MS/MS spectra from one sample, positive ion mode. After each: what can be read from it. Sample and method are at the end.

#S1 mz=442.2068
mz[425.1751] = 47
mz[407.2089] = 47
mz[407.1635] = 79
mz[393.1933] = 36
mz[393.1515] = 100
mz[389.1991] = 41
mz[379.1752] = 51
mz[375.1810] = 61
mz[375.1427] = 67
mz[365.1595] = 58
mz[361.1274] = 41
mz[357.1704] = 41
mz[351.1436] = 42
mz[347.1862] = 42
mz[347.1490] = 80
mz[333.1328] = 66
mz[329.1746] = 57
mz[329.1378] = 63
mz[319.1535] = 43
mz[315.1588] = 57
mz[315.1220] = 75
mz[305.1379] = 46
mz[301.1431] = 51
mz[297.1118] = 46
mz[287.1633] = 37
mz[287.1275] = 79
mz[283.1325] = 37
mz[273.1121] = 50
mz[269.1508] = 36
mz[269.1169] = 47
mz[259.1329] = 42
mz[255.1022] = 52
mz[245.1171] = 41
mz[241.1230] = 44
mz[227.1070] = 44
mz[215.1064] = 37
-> Ion C21H32NO9+, likely [M+NH4]+ of C21H28O9; structure open. It comes off at 7.7 min.
Peak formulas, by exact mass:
  379.1752 = C20H27O7+ loss of CH5NO2
  375.1427 = C20H23O7+ loss of CH9NO2
  365.1595 = C19H25O7+ loss of C2H7NO2
  361.1274 = C19H21O7+ loss of C2H11NO2
  351.1436 = C18H23O7+ loss of C3H9NO2
  347.1862 = C20H27O5+ loss of CH5NO4
  347.1490 = C19H23O6+ loss of C2H9NO3
  333.1328 = C18H21O6+
  329.1746 = C20H25O4+
  329.1378 = C19H21O5+
  319.1535 = C18H23O5+
  315.1588 = C19H23O4+
  315.1220 = C18H19O5+
  305.1379 = C17H21O5+
  301.1431 = C18H21O4+
  297.1118 = C18H17O4+
  287.1633 = C18H23O3+
  283.1325 = C18H19O3+
  259.1329 = C16H19O3+
  245.1171 = C15H17O3+
  241.1230 = C16H17O2+
  227.1070 = C15H15O2+
  215.1064 = C14H15O2+

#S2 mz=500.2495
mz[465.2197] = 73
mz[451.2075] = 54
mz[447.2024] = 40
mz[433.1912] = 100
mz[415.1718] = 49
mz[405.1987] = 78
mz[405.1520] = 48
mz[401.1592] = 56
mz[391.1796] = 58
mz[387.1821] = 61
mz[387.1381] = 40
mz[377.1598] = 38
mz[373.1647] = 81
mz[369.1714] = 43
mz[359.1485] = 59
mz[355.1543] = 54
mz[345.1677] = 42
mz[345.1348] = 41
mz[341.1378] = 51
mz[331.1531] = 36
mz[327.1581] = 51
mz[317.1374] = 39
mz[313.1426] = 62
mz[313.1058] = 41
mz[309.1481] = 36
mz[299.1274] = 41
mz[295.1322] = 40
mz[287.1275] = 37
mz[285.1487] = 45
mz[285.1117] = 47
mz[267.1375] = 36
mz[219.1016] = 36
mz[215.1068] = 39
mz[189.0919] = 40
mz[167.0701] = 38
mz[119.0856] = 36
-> The ion is C24H38NO10+. Another ion of the same compound would help confirm this. It comes off at 7.6 min.

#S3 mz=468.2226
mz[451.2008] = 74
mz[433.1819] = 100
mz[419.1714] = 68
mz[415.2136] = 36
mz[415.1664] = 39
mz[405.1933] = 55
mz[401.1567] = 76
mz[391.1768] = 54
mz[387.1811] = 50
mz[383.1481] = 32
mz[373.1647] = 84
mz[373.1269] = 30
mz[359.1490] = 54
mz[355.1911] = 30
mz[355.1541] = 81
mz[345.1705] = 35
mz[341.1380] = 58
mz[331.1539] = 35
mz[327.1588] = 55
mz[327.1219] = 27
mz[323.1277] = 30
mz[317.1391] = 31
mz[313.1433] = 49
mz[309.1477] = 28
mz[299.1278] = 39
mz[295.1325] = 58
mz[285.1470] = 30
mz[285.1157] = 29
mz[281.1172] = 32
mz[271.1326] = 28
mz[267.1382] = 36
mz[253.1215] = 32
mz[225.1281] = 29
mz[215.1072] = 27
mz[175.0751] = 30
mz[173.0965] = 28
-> Ion C23H34NO9+, likely [M+NH4]+ of C23H30O9; structure open. It comes off at 7.4 min.
Peak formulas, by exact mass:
  419.1714 = C22H27O8+ loss of CH7NO
  387.1811 = C22H27O6+ loss of CH7NO3
  383.1481 = C22H23O6+ loss of CH11NO3
  373.1647 = C21H25O6+ loss of C2H9NO3
  373.1269 = C20H21O7+ loss of C3H13NO2
  359.1490 = C20H23O6+
  355.1911 = C22H27O4+
  355.1541 = C21H23O5+
  345.1705 = C20H25O5+
  341.1380 = C20H21O5+
  331.1539 = C19H23O5+
  327.1588 = C20H23O4+
  323.1277 = C20H19O4+
  317.1391 = C18H21O5+
  309.1477 = C20H21O3+
  271.1326 = C17H19O3+
  253.1215 = C17H17O2+
  225.1281 = C16H17O+
  215.1072 = C14H15O2+
  175.0751 = C11H11O2+
  173.0965 = C12H13O+

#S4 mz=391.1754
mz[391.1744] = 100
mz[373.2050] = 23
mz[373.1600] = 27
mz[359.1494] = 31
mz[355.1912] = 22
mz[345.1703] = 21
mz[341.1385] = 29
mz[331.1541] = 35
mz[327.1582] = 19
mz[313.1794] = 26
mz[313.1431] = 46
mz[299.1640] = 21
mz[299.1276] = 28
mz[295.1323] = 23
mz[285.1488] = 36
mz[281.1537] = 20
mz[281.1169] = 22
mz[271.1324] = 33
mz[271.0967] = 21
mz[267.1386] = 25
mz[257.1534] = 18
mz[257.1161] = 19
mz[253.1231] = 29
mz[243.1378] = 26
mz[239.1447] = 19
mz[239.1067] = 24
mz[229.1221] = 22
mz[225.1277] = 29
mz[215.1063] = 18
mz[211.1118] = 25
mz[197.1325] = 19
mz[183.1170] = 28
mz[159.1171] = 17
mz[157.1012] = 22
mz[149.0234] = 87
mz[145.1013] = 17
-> Ion C21H27O7+, likely [M+H]+ of C21H26O7; structure open. It comes off at 7.8 min.
Peak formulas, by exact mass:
  391.1744 = precursor
  359.1494 = C20H23O6+ loss of CH4O
  345.1703 = C20H25O5+ loss of CH2O2
  341.1385 = C20H21O5+ loss of CH6O2
  331.1541 = C19H23O5+ loss of C2H4O2
  327.1582 = C20H23O4+ loss of CH2O2 + H2O
  313.1794 = C20H25O3+ loss of CH2O4
  313.1431 = C19H21O4+ loss of C2H6O3
  299.1640 = C19H23O3+ loss of C2H4O4
  299.1276 = C18H19O4+ loss of C3H8O3
  295.1323 = C19H19O3+ loss of C2H8O4
  285.1488 = C18H21O3+
  281.1537 = C19H21O2+
  281.1169 = C18H17O3+
  271.1324 = C17H19O3+
  271.0967 = C16H15O4+
  267.1386 = C18H19O2+
  257.1534 = C17H21O2+
  253.1231 = C17H17O2+
  243.1378 = C16H19O2+
  239.1067 = C16H15O2+
  229.1221 = C15H17O2+
  225.1277 = C16H17O+
  215.1063 = C14H15O2+
  211.1118 = C15H15O+
  197.1325 = C15H17+
  183.1170 = C14H15+
  159.1171 = C12H15+
  157.1012 = C12H13+
  149.0234 = C8H5O3+
  145.1013 = C11H13+

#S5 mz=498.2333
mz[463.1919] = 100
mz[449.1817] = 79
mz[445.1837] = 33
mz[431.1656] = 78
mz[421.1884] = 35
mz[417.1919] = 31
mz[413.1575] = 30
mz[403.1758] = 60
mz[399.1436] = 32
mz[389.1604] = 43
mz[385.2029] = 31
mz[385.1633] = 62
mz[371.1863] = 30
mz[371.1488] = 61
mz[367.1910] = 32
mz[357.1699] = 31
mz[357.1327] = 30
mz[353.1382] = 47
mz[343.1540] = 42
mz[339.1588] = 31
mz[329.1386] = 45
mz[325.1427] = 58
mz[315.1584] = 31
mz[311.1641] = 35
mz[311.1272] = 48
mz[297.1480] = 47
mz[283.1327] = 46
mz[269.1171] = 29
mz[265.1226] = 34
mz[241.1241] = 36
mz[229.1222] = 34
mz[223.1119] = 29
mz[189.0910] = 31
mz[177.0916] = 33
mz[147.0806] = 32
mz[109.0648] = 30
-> Ion C24H36NO10+, likely [M+NH4]+ of C24H32O10; structure open. It comes off at 7.6 min.
Peak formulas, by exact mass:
  449.1817 = C23H29O9+ loss of CH7NO
  417.1919 = C23H29O7+ loss of CH7NO3
  403.1758 = C22H27O7+ loss of C2H9NO3
  399.1436 = C22H23O7+ loss of C2H13NO3
  389.1604 = C21H25O7+
  385.1633 = C22H25O6+
  371.1863 = C22H27O5+
  371.1488 = C21H23O6+
  367.1910 = C23H27O4+
  357.1699 = C21H25O5+
  353.1382 = C21H21O5+
  339.1588 = C21H23O4+
  315.1584 = C19H23O4+
  269.1171 = C17H17O3+
  265.1226 = C18H17O2+
  229.1222 = C15H17O2+
  223.1119 = C16H15O+
  189.0910 = C12H13O2+
  177.0916 = C11H13O2+
  147.0806 = C10H11O+
  109.0648 = C7H9O+

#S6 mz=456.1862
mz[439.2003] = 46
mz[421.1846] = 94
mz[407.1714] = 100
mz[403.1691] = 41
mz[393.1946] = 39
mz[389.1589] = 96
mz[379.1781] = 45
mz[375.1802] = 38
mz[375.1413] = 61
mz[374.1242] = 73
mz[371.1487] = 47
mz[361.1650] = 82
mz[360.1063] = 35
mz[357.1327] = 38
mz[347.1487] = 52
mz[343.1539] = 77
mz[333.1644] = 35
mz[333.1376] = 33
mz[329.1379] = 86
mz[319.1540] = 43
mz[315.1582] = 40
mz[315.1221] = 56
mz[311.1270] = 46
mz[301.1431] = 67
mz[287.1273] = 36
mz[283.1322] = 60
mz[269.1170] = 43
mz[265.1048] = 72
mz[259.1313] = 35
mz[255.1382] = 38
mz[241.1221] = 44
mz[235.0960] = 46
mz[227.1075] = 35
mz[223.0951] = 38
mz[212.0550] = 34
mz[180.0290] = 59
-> Best ion formula, uncertain: C21H30NO10+. It comes off at 7.6 min.
Peak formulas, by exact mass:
  374.1242 = C19H20NO7+ loss of C2H10O3
  361.1650 = C20H25O6+ loss of CH5NO4
  360.1063 = C15H20O10+•
  357.1327 = C20H21O6+ loss of CH9NO4
  347.1487 = C19H23O6+
  343.1539 = C20H23O5+
  329.1379 = C19H21O5+
  319.1540 = C18H23O5+
  315.1582 = C19H23O4+
  315.1221 = C18H19O5+
  311.1270 = C19H19O4+
  301.1431 = C18H21O4+
  287.1273 = C17H19O4+
  283.1322 = C18H19O3+
  255.1382 = C17H19O2+
  241.1221 = C16H17O2+
  235.0960 = C13H15O4+
  227.1075 = C15H15O2+
  212.0550 = C9H10NO5+
  180.0290 = C8H6NO4+

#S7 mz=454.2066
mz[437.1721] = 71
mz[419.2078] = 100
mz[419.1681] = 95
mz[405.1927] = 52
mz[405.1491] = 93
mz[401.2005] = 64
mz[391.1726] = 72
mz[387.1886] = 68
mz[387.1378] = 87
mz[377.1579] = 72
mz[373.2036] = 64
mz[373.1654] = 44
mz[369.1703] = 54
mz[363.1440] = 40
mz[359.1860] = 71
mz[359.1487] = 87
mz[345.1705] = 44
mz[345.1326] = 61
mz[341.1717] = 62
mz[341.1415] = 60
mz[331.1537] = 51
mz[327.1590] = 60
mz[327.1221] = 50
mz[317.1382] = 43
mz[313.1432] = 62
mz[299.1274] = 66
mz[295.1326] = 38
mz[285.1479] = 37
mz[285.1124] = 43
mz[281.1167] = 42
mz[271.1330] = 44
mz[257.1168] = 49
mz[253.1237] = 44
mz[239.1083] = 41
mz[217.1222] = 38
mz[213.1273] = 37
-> The ion is C22H32NO9+. This scan alone may not settle the call. It comes off at 7.5 min.
Peak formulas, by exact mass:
  387.1886 = C18H29NO8+•
  373.1654 = C21H25O6+ loss of CH7NO3
  363.1440 = C19H23O7+ loss of C3H9NO2
  359.1860 = C21H27O5+ loss of CH5NO4
  359.1487 = C20H23O6+ loss of C2H9NO3
  345.1705 = C20H25O5+
  345.1326 = C19H21O6+
  331.1537 = C19H23O5+
  327.1590 = C20H23O4+
  327.1221 = C19H19O5+
  317.1382 = C18H21O5+
  313.1432 = C19H21O4+
  295.1326 = C19H19O3+
  285.1479 = C18H21O3+
  271.1330 = C17H19O3+
  257.1168 = C16H17O3+
  217.1222 = C14H17O2+
  213.1273 = C15H17O+

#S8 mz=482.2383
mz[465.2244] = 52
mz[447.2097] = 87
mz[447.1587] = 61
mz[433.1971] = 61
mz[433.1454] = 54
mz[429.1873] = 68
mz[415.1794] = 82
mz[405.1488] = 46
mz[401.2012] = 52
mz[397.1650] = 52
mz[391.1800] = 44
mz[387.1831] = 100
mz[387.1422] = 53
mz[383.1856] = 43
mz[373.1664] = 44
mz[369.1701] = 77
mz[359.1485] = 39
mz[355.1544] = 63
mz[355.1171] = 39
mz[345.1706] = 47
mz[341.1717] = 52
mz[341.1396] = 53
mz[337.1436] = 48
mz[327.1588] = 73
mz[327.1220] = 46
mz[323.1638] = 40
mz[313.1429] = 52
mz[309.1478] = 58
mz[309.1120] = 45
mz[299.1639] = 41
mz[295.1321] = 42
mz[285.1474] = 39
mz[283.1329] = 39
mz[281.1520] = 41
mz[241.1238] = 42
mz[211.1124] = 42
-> Ion C24H36NO9+, likely [M+NH4]+ of C24H32O9; structure open. It comes off at 7.4 min.

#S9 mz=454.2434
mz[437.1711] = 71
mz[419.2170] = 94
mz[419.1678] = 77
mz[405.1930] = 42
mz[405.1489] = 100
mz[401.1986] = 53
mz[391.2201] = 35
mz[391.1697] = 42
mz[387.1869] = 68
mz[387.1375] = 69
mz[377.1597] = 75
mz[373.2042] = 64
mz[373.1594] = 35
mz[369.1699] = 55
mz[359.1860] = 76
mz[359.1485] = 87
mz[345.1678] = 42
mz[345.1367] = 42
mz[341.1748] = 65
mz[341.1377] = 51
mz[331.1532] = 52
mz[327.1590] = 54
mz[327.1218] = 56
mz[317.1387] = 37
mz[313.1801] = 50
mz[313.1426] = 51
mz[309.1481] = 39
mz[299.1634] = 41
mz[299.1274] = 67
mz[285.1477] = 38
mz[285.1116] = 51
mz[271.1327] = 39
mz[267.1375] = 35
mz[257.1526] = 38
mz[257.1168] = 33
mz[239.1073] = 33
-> The ion is C23H36NO8+. It comes off at 7.7 min.

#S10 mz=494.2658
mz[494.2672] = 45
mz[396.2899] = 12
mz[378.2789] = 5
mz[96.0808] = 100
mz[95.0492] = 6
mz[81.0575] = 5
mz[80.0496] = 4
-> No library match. Tentative formulas, best first: C28H36N3O5+, score 0.10. Mass differences fit H3PO4 to 396.2899. Fragments with one fitting formula: 96.0808 C6H10N+, 95.0492 C6H7O+. It comes off at 7.7 min.

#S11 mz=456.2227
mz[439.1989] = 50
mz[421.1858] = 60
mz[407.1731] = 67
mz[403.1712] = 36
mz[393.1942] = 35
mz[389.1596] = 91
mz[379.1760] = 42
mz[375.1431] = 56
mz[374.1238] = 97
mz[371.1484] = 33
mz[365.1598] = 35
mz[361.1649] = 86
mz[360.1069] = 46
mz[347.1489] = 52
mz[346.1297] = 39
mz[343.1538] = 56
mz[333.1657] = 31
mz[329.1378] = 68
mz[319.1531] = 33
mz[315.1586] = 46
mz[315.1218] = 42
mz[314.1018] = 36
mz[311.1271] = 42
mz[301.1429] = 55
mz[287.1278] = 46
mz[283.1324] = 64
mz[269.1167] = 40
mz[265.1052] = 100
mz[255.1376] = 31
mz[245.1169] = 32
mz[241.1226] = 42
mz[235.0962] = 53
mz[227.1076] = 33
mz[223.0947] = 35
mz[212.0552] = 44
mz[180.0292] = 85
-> The ion is C22H34NO9+. It comes off at 7.6 min.
Peak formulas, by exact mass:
  421.1858 = C22H29O8+ loss of H2O + NH3
  389.1596 = C21H25O7+ loss of CH9NO2
  379.1760 = C20H27O7+ loss of C2H7NO2
  375.1431 = C20H23O7+ loss of C2H11NO2
  371.1484 = C21H23O6+ loss of CH11NO3
  365.1598 = C19H25O7+ loss of C3H9NO2
  361.1649 = C20H25O6+ loss of C2H9NO3
  347.1489 = C19H23O6+
  343.1538 = C20H23O5+
  329.1378 = C19H21O5+
  319.1531 = C18H23O5+
  315.1586 = C19H23O4+
  311.1271 = C19H19O4+
  245.1169 = C15H17O3+
  241.1226 = C16H17O2+
  235.0962 = C13H15O4+
  227.1076 = C15H15O2+
  212.0552 = C9H10NO5+
  180.0292 = C8H6NO4+

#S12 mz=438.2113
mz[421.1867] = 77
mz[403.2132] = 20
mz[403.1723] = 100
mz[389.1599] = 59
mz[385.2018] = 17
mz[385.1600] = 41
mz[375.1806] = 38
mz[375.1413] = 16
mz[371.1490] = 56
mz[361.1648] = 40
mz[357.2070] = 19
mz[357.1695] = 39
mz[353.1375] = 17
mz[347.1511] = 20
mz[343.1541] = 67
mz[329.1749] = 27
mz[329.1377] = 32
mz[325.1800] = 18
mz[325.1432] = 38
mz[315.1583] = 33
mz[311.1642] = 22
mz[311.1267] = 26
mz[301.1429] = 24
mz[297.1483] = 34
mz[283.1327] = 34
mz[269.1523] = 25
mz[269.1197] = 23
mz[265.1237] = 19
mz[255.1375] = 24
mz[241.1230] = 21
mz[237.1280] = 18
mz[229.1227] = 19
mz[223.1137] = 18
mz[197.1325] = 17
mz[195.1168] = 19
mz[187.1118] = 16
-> Ion C22H32NO8+, likely [M+NH4]+ of C22H28O8; structure open. Class: Prenol lipids. It comes off at 7.4 min.
Peak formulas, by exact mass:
  421.1867 = C22H29O8+ loss of NH3
  389.1599 = C21H25O7+ loss of CH7NO
  375.1806 = C21H27O6+ loss of CH5NO2
  371.1490 = C21H23O6+ loss of CH9NO2
  361.1648 = C20H25O6+ loss of C2H7NO2
  357.1695 = C21H25O5+ loss of CH7NO3
  353.1375 = C21H21O5+ loss of CH11NO3
  347.1511 = C22H21NO3+•
  343.1541 = C20H23O5+ loss of C2H9NO3
  329.1749 = C20H25O4+
  329.1377 = C19H21O5+
  325.1800 = C21H25O3+
  325.1432 = C20H21O4+
  315.1583 = C19H23O4+
  311.1642 = C20H23O3+
  311.1267 = C19H19O4+
  301.1429 = C18H21O4+
  297.1483 = C19H21O3+
  255.1375 = C17H19O2+
  241.1230 = C16H17O2+
  237.1280 = C17H17O+
  229.1227 = C15H17O2+
  197.1325 = C15H17+
  195.1168 = C15H15+
  187.1118 = C13H15O+

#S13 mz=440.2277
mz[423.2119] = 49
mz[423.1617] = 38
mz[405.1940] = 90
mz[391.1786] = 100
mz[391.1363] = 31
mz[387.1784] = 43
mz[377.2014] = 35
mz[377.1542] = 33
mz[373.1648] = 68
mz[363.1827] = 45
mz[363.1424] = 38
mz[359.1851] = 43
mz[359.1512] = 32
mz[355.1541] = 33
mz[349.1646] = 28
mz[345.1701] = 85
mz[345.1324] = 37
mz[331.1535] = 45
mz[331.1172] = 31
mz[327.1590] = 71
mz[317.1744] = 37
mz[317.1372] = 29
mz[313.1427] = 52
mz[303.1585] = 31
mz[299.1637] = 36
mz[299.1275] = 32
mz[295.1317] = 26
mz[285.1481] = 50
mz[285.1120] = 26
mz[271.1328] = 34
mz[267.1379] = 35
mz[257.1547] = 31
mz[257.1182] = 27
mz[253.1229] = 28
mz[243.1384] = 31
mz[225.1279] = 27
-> Ion C22H34NO8+, likely [M+NH4]+ of C22H30O8; structure open. It comes off at 7.8 min.

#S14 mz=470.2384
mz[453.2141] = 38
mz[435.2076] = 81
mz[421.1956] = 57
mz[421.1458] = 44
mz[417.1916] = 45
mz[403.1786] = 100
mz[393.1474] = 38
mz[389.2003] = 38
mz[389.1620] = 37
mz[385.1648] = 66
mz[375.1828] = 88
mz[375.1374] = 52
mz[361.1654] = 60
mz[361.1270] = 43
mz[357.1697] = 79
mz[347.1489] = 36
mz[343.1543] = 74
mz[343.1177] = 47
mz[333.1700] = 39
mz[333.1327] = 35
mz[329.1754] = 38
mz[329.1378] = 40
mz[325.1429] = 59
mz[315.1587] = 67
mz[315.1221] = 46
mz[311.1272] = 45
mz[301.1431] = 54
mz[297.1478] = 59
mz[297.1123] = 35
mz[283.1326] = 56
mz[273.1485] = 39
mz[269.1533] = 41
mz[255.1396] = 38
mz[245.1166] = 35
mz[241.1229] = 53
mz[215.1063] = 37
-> The ion is C23H36NO9+. It comes off at 7.7 min.

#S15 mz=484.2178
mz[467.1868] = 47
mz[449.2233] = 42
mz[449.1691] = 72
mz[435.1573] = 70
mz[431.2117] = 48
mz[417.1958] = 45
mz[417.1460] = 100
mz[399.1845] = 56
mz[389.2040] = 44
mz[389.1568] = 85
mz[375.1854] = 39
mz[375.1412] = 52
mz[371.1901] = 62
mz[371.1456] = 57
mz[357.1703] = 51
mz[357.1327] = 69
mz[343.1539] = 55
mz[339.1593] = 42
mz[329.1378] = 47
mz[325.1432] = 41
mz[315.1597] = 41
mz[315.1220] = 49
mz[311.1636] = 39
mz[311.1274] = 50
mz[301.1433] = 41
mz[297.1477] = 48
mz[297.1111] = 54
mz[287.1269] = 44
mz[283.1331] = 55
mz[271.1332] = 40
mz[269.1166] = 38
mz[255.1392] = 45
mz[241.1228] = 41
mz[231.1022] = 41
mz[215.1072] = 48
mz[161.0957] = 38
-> The ion is C23H34NO10+. It comes off at 7.6 min.

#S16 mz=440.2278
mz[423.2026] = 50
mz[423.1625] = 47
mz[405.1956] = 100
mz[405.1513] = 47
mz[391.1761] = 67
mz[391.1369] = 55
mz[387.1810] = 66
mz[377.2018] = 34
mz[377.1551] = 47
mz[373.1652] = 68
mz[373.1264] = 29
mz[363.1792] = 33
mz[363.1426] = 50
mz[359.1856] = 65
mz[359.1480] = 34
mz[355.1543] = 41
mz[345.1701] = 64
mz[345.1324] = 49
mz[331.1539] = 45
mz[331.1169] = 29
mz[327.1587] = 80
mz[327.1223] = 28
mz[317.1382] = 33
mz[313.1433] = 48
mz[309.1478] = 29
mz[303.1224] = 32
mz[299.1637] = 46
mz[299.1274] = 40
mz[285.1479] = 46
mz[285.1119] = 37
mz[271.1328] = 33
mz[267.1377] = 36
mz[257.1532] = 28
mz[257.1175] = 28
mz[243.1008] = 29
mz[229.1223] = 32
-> Ion C22H34NO8+, likely [M+NH4]+ of C22H30O8; structure open. It comes off at 7.4 min.
Peak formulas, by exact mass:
  423.2026 = C22H31O8+ loss of NH3
  391.1761 = C21H27O7+ loss of CH7NO
  387.1810 = C22H27O6+ loss of 2 H2O + NH3
  373.1652 = C21H25O6+ loss of CH9NO2
  363.1792 = C20H27O6+ loss of C2H7NO2
  363.1426 = C19H23O7+ loss of C3H11NO
  359.1856 = C21H27O5+ loss of CH7NO3
  359.1480 = C20H23O6+ loss of C2H11NO2
  355.1543 = C21H23O5+ loss of CH11NO3
  345.1701 = C20H25O5+ loss of C2H9NO3
  345.1324 = C19H21O6+ loss of C3H13NO2
  331.1539 = C19H23O5+
  327.1587 = C20H23O4+
  327.1223 = C19H19O5+
  313.1433 = C19H21O4+
  309.1478 = C20H21O3+
  299.1637 = C19H23O3+
  257.1532 = C17H21O2+
  229.1223 = C15H17O2+

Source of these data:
Source given for the study: environmental samples
Mass spectrometer: Q Exactive
Study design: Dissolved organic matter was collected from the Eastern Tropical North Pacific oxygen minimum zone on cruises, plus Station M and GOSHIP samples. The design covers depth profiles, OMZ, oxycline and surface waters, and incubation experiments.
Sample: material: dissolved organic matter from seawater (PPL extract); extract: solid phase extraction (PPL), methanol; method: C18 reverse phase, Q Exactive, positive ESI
Title: Lab ETNP 2017 and 2018
Repository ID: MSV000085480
